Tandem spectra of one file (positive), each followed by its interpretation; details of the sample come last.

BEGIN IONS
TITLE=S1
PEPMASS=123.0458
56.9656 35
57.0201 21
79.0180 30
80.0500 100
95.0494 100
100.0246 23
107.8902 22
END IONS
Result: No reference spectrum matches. Formula: undetermined. Low-mass fragments fit 79.0180 C5H3O+. RT = 8.1 min

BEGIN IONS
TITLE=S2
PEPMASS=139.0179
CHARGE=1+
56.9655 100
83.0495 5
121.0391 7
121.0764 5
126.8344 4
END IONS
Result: Reads as inorganic or metal-containing ion. (p = 0.65). RT = 8.2 min

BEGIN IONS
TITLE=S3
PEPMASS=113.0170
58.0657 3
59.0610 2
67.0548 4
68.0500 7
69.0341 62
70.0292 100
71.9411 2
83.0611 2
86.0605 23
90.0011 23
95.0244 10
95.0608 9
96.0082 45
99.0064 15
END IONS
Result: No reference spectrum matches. Formula: undetermined. RT = 8.1 min

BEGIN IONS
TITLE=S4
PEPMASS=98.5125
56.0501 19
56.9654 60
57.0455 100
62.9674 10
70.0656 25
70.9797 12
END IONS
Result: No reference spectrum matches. Formula: undetermined. RT = 8.2 min

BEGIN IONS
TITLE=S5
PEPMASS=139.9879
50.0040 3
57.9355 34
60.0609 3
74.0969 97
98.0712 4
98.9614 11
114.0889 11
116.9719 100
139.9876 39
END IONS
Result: Reads as inorganic or metal-containing ion. A better scan would help confirm this. (p = 0.78). RT = 8.2 min

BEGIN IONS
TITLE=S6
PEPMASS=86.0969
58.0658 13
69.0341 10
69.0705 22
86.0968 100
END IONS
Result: Ion C5H12N+, likely [M+H]+ of C5H11N; structure open. (p = 0.90). RT = 8.2 min.
Peaks: 58.0658: C3H8N+; 69.0705: C5H9+; 86.0968: C5H12N+ precursor
Chance of each structure for C5H11N [M+H]+: Piperidine, C1CCNCC1: 20%; 3-methylbutan-1-imine, CC(C)CC=N: 10%; 2-methylbutan-1-imine, CCC(C)C=N: 4%; other: 66%

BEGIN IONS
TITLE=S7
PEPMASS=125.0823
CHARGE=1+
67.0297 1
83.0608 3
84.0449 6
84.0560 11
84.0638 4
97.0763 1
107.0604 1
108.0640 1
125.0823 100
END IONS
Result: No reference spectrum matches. Formula: undetermined. Low-mass fragments fit 84.0449 C4H6NO+, 83.0608 C4H7N2+, 67.0297 C3H3N2+. Possible markers: 84.0449 (glutamate or glutamine fragment). RT = 8.2 min

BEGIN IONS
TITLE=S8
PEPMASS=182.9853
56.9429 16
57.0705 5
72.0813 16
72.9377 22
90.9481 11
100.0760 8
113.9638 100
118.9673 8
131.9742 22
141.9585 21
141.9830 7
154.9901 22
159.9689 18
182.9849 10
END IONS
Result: Reads as inorganic or metal-containing ion. (p = 0.80). RT = 8.3 min

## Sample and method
MS platform: Q Exactive Plus
Preparation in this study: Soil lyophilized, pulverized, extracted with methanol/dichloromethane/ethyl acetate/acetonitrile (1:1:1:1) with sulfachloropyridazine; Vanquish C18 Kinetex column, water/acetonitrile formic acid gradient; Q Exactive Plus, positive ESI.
Material: backyard soil
Extract: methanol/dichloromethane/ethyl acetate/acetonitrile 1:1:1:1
State: OK
Setting: city: Norman
Method: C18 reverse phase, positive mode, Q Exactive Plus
Title: Universtiy of Oklahoma USA soils 2019
